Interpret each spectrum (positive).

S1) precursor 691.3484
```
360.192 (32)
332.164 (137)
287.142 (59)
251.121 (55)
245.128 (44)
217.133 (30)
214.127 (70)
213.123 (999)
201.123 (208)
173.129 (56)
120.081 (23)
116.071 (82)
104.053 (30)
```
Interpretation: Best ion formula, uncertain: C33H51N6O8S+. Likely class: Polypeptides. Retention time: 214 s.
Assigned peaks: 116.071 = C5H10NO2+; 173.129 = C8H17N2O2+; 201.123 = C9H17N2O3+; 213.123 = C10H17N2O3+; 245.128 = C14H17N2O2+; 251.121 = C13H19N2OS+

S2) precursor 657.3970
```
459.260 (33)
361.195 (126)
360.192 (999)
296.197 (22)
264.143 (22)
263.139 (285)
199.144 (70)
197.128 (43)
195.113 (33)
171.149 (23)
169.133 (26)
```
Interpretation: [M+H]+ of C34H52N6O7; probably CC(C)C(N)C(=O)NC(C(=O)NC(C(=O)N1CCCC1C(=O)N1CCCC1C(=O)NC(Cc1ccccc1)C(=O)O)C(C)C)C(C)C or a near isomer. Likely class: Polypeptides. Retention time: 215 s.
Assigned peaks: 197.128 = C10H17N2O2+; 199.144 = C10H19N2O2+; 263.139 = C14H19N2O3+; 360.192 = C19H26N3O4+
Possible structures for C34H52N6O7 [M+H]+ (probability): 0.72 CC(C)C(N)C(=O)NC(C(=O)NC(C(=O)N1CCCC1C(=O)N1CCCC1C(=O)NC(Cc1ccccc1)C(=O)O)C(C)C)C(C)C; 0.28 none of these

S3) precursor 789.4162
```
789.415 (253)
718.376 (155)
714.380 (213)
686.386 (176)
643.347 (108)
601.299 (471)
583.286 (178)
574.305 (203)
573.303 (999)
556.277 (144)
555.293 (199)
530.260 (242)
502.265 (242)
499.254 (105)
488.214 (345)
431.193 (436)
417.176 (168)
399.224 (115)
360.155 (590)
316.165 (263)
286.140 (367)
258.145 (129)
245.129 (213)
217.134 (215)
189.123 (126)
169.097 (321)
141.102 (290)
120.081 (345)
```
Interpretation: Best ion formula, uncertain: C37H57N8O11+. Retention time: 218 s.
Assigned peaks: 120.081 = C8H10N+; 141.102 = C7H13N2O+; 169.097 = C8H13N2O2+; 189.123 = C8H17N2O3+; 217.134 = C13H17N2O+; 245.129 = C14H17N2O2+; 258.145 = C11H20N3O4+; 316.165 = C17H22N3O3+; 360.155 = C18H22N3O5+; 601.299 = C29H41N6O8+ (loss of C8H16N2O3); 686.386 = C34H52N7O8+ (loss of C3H5NO3); 714.380 = C35H52N7O9+ (loss of C2H5NO2); 718.376 = C34H52N7O10+ (loss of C3H5NO); 789.415 = C37H57N8O11+ precursor

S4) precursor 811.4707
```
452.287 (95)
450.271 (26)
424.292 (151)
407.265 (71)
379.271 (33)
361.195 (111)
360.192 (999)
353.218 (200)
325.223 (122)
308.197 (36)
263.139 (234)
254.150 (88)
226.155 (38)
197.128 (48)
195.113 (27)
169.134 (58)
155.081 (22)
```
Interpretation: Best ion formula, uncertain: C41H63N8O9+. Retention time: 222 s.
Assigned peaks: 169.134 = C9H17N2O+; 197.128 = C10H17N2O2+; 254.150 = C12H20N3O3+; 263.139 = C14H19N2O3+; 360.192 = C19H26N3O4+

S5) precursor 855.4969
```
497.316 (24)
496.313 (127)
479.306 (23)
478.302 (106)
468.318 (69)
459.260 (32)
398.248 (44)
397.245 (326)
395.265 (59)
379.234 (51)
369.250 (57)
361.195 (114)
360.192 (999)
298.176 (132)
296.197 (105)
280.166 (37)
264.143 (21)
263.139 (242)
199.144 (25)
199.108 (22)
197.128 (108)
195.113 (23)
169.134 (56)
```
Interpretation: Tentatively CC(C)C(NC(=O)C(NC(=O)C1CCCN1C(=O)C(N)C(C)O)C(C)C)C(=O)NC(C(=O)N1CCCC1C(=O)N1CCCC1C(=O)NC(Cc1ccccc1)C(=O)O)C(C)C or a related isomer (C43H66N8O10, [M+H]+). Likely class: Polypeptides. Retention time: 229 s.
Assigned peaks: 169.134 = C9H17N2O+; 197.128 = C10H17N2O2+; 263.139 = C14H19N2O3+; 296.197 = C15H26N3O3+; 298.176 = C14H24N3O4+; 360.192 = C19H26N3O4+
Possible structures for C43H66N8O10 [M+H]+ (probability): 0.63 CC(C)C(NC(=O)C(NC(=O)C1CCCN1C(=O)C(N)C(C)O)C(C)C)C(=O)NC(C(=O)N1CCCC1C(=O)N1CCCC1C(=O)NC(Cc1ccccc1)C(=O)O)C(C)C; 0.37 none of these

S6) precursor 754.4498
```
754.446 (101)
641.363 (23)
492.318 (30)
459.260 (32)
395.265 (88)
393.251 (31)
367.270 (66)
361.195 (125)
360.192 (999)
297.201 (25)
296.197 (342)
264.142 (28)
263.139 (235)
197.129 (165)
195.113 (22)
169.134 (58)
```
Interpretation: C39H60N7O8+; most likely C39H59N7O8 as [M+H]+. No structure assigned. Likely class: Polypeptides. Retention time: 229 s.
Assigned peaks: 169.134 = C9H17N2O+; 197.129 = C10H17N2O2+; 263.139 = C14H19N2O3+; 296.197 = C15H26N3O3+; 360.192 = C19H26N3O4+; 754.446 = C39H60N7O8+ precursor
Possible structures for C39H59N7O8 [M+H]+ (probability): 0.12 CC(C)C(N)C(=O)N1CCCC1C(=O)NC(C(=O)NC(C(=O)N1CCCC1C(=O)N1CCCC1C(=O)NC(Cc1ccccc1)C(=O)O)C(C)C)C(C)C (in silico); 0.88 none of these

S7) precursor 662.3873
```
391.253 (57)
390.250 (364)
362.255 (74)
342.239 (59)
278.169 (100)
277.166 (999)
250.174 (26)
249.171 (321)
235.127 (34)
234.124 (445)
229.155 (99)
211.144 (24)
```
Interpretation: Best ion formula, uncertain: C32H52N7O8+. Another ion of the same compound would help confirm this. Retention time: 232 s.
Assigned peaks: 229.155 = C11H21N2O3+; 234.124 = C12H16N3O2+; 249.171 = C13H21N4O+; 342.239 = C17H32N3O4+

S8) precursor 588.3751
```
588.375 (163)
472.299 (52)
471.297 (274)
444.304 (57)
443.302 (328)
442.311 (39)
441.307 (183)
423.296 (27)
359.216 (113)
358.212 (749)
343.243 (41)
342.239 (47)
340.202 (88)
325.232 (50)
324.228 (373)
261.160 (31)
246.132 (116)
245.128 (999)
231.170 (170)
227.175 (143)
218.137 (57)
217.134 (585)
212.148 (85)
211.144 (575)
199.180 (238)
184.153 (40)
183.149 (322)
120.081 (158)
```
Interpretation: Tentatively CCC(C)C(NC(=O)C1CCCN1C(=O)C(N)Cc1ccccc1)C(=O)NC(CC(C)C)C(=O)NC(C(=O)O)C(C)C or a related isomer (C31H49N5O6, [M+H]+). Likely class: Polypeptides. Retention time: 235 s.
Assigned peaks: 120.081 = C8H10N+; 183.149 = C10H19N2O+; 199.180 = C11H23N2O+; 211.144 = C11H19N2O2+; 217.134 = C13H17N2O+; 227.175 = C12H23N2O2+; 231.170 = C11H23N2O3+; 245.128 = C14H17N2O2+; 324.228 = C17H30N3O3+; 340.202 = C20H26N3O2+; 342.239 = C17H32N3O4+; 358.212 = C20H28N3O3+; 441.307 = C22H41N4O5+ (loss of C9H9NO); 443.302 = C25H39N4O3+ (loss of C6H11NO3); 471.297 = C26H39N4O4+ (loss of C5H11NO2); 588.375 = C31H50N5O6+ precursor
Possible structures for C31H49N5O6 [M+H]+ (probability): 0.15 CCC(C)C(NC(=O)C(NC(=O)C1CCCN1C(=O)C(N)Cc1ccccc1)C(C)CC)C(=O)NC(C(=O)O)C(C)C; 0.04 CCC(C)C(NC(=O)C1CCCN1C(=O)C(N)Cc1ccccc1)C(=O)NC(CC(C)C)C(=O)NC(C(=O)O)C(C)C; 0.81 none of these

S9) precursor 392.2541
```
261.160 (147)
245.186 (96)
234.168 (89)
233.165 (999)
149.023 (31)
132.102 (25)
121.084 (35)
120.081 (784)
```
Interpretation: Tentatively Phe-Leu-Leu, CC(C)CC(NC(=O)C(CC(C)C)NC(=O)C(N)Cc1ccccc1)C(=O)O or a related isomer (C21H33N3O4, [M+H]+). Likely class: Polypeptides. Retention time: 239 s.
Assigned peaks: 120.081 = C8H10N+; 233.165 = C14H21N2O+ (loss of C7H13NO3); 245.186 = C12H25N2O3+ (loss of C9H9NO); 261.160 = C15H21N2O2+ (loss of C6H13NO2)
Possible structures for C21H33N3O4 [M+H]+ (probability): 0.34 Phe-Leu-Leu, CC(C)CC(NC(=O)C(CC(C)C)NC(=O)C(N)Cc1ccccc1)C(=O)O; 0.14 Phe-Leu-Ile, CCC(C)C(NC(=O)C(CC(C)C)NC(=O)C(N)Cc1ccccc1)C(=O)O; 0.08 Phe-Ile-Leu, CCC(C)C(NC(=O)C(N)Cc1ccccc1)C(=O)NC(CC(C)C)C(=O)O; 0.05 Phe-Ile-Ile, CCC(C)C(NC(=O)C(NC(=O)C(N)Cc1ccccc1)C(C)CC)C(=O)O; 0.39 none of these

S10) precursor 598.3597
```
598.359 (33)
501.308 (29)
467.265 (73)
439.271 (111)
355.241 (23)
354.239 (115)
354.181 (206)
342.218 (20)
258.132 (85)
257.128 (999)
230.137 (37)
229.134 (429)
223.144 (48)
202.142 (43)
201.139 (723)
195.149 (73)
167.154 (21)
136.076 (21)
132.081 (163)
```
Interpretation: C32H48N5O6+; most likely C32H47N5O6 as [M+H]+. No structure assigned. Likely class: Carboxylic acids and derivatives. Retention time: 252 s.
Assigned peaks: 132.081 = C9H10N+; 195.149 = C11H19N2O+; 201.139 = C13H17N2+; 223.144 = C12H19N2O2+; 229.134 = C14H17N2O+; 257.128 = C15H17N2O2+; 354.181 = C20H24N3O3+; 354.239 = C18H32N3O4+; 439.271 = C25H35N4O3+ (loss of C7H13NO3); 467.265 = C26H35N4O4+ (loss of C6H13NO2); 598.359 = C32H48N5O6+ precursor

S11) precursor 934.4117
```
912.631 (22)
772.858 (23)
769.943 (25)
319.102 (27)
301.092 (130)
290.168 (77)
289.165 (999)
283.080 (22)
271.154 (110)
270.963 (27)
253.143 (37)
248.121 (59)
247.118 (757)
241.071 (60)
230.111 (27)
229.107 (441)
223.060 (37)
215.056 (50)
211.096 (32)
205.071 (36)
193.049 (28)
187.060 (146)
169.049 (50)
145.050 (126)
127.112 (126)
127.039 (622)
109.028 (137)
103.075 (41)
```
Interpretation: Fragments with one fitting formula: 127.112 C8H15O+, 127.039 C6H7O3+, 109.028 C6H5O2+. Retention time: 288 s.

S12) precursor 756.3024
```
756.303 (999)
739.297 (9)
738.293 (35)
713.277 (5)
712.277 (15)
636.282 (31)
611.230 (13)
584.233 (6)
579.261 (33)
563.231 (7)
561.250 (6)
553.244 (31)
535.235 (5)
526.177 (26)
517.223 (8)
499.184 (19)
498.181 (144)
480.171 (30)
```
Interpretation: Formula candidates: C30H50N3O19+ 0.18. Mass differences fit H2O to 738.293. Retention time: 290 s.

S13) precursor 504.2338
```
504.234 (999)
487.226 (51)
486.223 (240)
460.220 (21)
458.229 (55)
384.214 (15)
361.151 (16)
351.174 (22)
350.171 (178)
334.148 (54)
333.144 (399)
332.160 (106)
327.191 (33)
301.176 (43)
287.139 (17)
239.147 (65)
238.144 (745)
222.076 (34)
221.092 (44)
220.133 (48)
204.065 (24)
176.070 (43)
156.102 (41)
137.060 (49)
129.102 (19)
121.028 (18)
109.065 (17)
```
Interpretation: C25H34N3O8+; most likely C25H33N3O8 as [M+H]+. No structure assigned. Likely class: Carboxylic acids and derivatives. Retention time: 298 s.
Assigned peaks: 137.060 = C8H9O2+; 156.102 = C8H14NO2+; 176.070 = C10H10NO2+; 220.133 = C13H18NO2+; 221.092 = C11H13N2O3+; 222.076 = C11H12NO4+; 238.144 = C13H20NO3+; 301.176 = C14H25N2O5+; 327.191 = C16H27N2O5+ (loss of C9H7NO3); 332.160 = C17H22N3O4+ (loss of C8H12O4); 333.144 = C17H21N2O5+ (loss of C8H13NO3); 350.171 = C17H24N3O5+ (loss of C8H10O3); 458.229 = C24H32N3O6+ (loss of CH2O2); 486.223 = C25H32N3O7+ (loss of H2O); 504.234 = C25H34N3O8+ precursor

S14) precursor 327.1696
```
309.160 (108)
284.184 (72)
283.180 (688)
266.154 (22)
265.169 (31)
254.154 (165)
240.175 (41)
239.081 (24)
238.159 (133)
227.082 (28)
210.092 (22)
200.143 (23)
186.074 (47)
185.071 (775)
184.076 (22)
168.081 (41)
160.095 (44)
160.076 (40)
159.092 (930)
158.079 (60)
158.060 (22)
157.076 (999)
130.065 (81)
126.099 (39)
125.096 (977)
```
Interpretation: C19H23N2O3+; most likely C19H22N2O3 as [M+H]+. No structure assigned. Retention time: 337 s.
Assigned peaks: 125.096 = C8H13O+; 130.065 = C9H8N+ (loss of C10H15NO3); 157.076 = C10H9N2+ (loss of C9H14O3); 159.092 = C10H11N2+ (loss of C9H12O3); 160.076 = C10H10NO+ (loss of C9H13NO2); 168.081 = C12H10N+ (loss of C7H13NO3); 185.071 = C11H9N2O+ (loss of C8H14O2); 238.159 = C17H20N+ (loss of C2H3NO3); 240.175 = C17H22N+ (loss of C2HNO3); 254.154 = C17H20NO+ (loss of C2H3NO2); 283.180 = C18H23N2O+ (loss of CO2); 309.160 = C19H21N2O2+ (loss of H2O)

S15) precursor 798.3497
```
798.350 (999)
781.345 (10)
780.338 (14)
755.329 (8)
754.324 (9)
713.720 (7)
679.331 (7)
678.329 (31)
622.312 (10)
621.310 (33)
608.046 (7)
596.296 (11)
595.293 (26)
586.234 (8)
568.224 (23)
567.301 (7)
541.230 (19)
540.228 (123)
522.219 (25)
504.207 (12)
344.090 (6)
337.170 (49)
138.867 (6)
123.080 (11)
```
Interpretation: Mass differences fit H2O to 780.338. Fragments with one fitting formula: 123.080 C8H11O+. Retention time: 348 s.

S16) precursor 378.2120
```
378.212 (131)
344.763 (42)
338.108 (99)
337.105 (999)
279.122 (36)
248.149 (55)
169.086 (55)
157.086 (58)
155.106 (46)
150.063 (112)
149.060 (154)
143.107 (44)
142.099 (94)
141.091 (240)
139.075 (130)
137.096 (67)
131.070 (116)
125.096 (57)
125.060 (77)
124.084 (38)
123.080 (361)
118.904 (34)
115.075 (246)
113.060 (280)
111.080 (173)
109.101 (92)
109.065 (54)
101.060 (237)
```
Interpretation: Best ion formula, uncertain: C17H32NO8+. Another ion of the same compound would help confirm this. Retention time: 415 s.
Assigned peaks: 101.060 = C5H9O2+; 109.065 = C7H9O+; 109.101 = C8H13+; 111.080 = C7H11O+; 113.060 = C6H9O2+; 115.075 = C6H11O2+; 123.080 = C8H11O+; 125.060 = C7H9O2+; 125.096 = C8H13O+; 131.070 = C6H11O3+; 137.096 = C9H13O+; 139.075 = C8H11O2+; 141.091 = C8H13O2+; 143.107 = C8H15O2+; 149.060 = C9H9O2+; 155.106 = C9H15O2+; 157.086 = C8H13O3+; 169.086 = C9H13O3+; 248.149 = C11H22NO5+ (loss of C6H10O3); 378.212 = C17H32NO8+ precursor

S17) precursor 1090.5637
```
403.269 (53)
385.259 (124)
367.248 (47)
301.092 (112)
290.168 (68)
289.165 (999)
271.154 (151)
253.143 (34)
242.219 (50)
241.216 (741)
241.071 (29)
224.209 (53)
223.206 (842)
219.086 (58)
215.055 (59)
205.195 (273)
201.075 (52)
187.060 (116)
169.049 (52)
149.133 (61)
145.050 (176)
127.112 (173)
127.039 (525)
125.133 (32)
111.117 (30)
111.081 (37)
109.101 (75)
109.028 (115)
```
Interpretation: Fragments with one fitting formula: 149.133 C11H17+, 145.050 C6H9O4+, 127.112 C8H15O+, 127.039 C6H7O3+, 109.101 C8H13+, 109.028 C6H5O2+. Retention time: 428 s.

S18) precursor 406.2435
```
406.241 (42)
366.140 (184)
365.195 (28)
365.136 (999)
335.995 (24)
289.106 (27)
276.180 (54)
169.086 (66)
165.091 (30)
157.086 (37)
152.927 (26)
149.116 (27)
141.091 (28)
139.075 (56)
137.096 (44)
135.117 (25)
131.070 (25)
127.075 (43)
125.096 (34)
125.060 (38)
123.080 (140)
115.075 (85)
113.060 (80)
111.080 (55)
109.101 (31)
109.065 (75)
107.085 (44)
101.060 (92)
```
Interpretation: Best ion formula, uncertain: C19H36NO8+. This scan alone may not settle the call. Some main peaks are unassigned, so the spectrum may be mixed. Retention time: 451 s.

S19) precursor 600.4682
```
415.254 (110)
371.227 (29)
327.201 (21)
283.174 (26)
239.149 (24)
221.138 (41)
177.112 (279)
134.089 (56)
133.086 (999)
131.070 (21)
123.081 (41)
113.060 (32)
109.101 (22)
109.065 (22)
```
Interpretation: [M+NH4]+ of C30H62O10; probably Polidocanol, CCCCCCCCCCCCOCCOCCOCCOCCOCCOCCOCCOCCOCCO or a near isomer. Likely class: Organooxygen compounds. Retention time: 465 s.
Assigned peaks: 123.081 = C8H11O+; 133.086 = C6H13O3+; 177.112 = C8H17O4+; 221.138 = C10H21O5+; 415.254 = C18H39O10+ (loss of C12H27N)
Possible structures for C30H62O10 [M+NH4]+ (probability): 0.76 Polidocanol, CCCCCCCCCCCCOCCOCCOCCOCCOCCOCCOCCOCCOCCO; 0.24 none of these

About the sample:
Sample origin: Mycolicibacterium sp. BK556
Instrument: Q Exactive
Extract: methanol-water (1:1)
Material: culture supernatant
Method: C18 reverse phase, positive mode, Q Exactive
Strain: Mycolicibacterium sp. BK556
Medium: R2A
Study: Populus trees 153 microbial isolates
Tags: Populus tree, Plant-microbiome
Accession: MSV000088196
